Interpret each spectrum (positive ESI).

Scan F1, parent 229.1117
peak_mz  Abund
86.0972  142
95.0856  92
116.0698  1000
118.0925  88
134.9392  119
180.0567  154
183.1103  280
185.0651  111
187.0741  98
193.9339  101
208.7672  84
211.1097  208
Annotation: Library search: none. No formula scored well. By mass alone: 86.0972 C5H12N+. Retention 1.5 min.

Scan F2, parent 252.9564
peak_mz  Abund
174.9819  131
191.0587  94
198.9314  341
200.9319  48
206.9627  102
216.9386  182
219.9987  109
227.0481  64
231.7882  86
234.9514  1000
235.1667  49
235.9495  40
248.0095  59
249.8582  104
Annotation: Reads as inorganic or metal-containing ion. Retention 1.6 min.

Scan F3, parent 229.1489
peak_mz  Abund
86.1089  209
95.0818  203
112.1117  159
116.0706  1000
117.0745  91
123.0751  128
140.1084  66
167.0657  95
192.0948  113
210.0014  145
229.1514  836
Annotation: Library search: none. No formula scored well. By mass alone: 112.1117 C7H14N+. Retention 1.6 min.

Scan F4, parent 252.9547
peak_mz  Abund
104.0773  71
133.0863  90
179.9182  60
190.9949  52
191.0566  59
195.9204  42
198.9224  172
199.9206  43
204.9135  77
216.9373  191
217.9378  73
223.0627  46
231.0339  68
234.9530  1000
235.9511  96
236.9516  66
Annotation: Reads as inorganic or metal-containing ion. Retention 1.6 min.

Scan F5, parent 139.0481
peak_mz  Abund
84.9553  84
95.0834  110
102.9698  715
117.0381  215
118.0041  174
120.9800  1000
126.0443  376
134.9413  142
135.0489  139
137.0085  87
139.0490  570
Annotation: Reads as inorganic or metal-containing ion. Retention 1.8 min.

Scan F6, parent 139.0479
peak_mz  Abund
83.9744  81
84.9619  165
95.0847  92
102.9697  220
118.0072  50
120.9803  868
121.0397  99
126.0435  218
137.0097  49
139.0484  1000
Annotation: Reads as inorganic or metal-containing ion. Retention 1.8 min.

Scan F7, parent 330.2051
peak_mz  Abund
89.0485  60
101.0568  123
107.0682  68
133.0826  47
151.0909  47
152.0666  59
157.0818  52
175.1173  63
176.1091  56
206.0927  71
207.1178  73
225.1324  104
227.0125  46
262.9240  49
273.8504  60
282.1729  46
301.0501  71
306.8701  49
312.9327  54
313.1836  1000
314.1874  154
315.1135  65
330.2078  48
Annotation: Tentative composition C20H28NO3+. A better scan would help confirm this. Retention 1.9 min.
Assigned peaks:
- 176.1091 C11H14NO+ (C9H14O2 lost)
- 313.1836 C20H25O3+ (NH3 lost)
- 330.2078 C20H28NO3+ precursor

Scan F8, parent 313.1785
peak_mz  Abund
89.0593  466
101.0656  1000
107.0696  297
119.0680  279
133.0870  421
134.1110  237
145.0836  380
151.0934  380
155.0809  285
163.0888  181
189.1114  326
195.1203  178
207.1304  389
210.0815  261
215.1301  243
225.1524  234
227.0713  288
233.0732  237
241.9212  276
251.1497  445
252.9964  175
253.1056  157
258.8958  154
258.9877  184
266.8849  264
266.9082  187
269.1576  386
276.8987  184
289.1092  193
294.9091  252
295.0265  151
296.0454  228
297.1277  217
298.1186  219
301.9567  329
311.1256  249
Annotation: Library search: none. No formula scored well. By mass alone: 107.0696 C4H11O3+, 89.0593 C4H9O2+. Possible markers: 89.0593 (polyethylene glycol unit). Retention 1.9 min.

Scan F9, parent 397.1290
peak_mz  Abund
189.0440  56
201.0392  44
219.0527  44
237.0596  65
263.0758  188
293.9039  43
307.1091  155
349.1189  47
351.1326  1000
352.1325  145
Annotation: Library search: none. No formula scored well. Retention 1.9 min.

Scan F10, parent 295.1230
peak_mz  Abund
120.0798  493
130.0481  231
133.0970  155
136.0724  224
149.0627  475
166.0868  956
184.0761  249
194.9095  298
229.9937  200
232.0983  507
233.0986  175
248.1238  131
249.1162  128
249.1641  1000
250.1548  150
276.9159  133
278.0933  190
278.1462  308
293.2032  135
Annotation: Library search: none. No formula scored well. Mass differences fit CH2O2 to 249.1162, C6H10O4 to 149.0627. Retention 2.0 min.

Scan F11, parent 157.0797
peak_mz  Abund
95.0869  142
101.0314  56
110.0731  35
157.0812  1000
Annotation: Tentative composition C7H13N2S+. Retention 2.0 min.
Assigned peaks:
- 95.0869 C7H11+ (H2N2S lost)
- 157.0812 C7H13N2S+ precursor
Chance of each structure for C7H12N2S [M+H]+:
- 3,3,5,5-tetramethylpyrazole-4-thione, CC1(C)N=NC(C)(C)C1=S, p=7%
- 1-thia-2,3-diazaspiro[4.5]dec-2-ene, C1CCC2(CC1)CN=NS2, p=3%
- none of these, p=90%

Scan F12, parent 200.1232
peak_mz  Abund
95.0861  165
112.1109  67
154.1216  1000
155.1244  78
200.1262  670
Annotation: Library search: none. No formula scored well. By mass alone: 95.0861 C7H11+. Retention 2.0 min.

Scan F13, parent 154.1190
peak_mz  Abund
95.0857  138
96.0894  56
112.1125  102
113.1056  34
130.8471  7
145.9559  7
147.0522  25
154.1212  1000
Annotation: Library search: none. No formula scored well. By mass alone: 113.1056 C6H13N2+. Retention 2.1 min.

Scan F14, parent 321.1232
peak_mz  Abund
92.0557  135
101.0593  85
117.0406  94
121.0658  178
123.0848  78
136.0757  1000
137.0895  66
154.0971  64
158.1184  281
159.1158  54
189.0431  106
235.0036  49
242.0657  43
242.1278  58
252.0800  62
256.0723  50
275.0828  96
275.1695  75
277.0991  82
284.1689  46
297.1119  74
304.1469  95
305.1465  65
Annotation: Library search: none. Formula candidates: C19H17N2O3+ (score 0.38, explains 63%). Retention 2.1 min.

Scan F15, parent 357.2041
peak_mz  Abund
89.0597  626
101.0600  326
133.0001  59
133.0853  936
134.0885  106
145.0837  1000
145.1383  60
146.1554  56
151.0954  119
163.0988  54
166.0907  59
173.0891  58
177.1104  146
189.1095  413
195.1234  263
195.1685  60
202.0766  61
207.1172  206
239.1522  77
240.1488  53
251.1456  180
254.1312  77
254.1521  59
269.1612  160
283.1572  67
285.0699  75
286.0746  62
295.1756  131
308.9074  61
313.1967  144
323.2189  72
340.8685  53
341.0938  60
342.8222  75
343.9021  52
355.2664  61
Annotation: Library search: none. No formula scored well. By mass alone: 146.1554 C8H20NO+, 89.0597 C4H9O2+. Possible markers: 89.0597 (polyethylene glycol unit). Retention 2.2 min.

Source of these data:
Source: Homo sapiens
Mass spectrometer: maXis
Preparation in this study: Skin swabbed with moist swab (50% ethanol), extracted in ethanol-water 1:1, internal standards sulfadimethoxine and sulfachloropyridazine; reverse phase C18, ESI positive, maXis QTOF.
Clinical group: healthy
Material: facial skin swab
Method: C18 reverse phase, ESI positive, maXis
Extract: ethanol-water 1:1
Title: Shiseido skin samples
Keywords: skin, beauty products
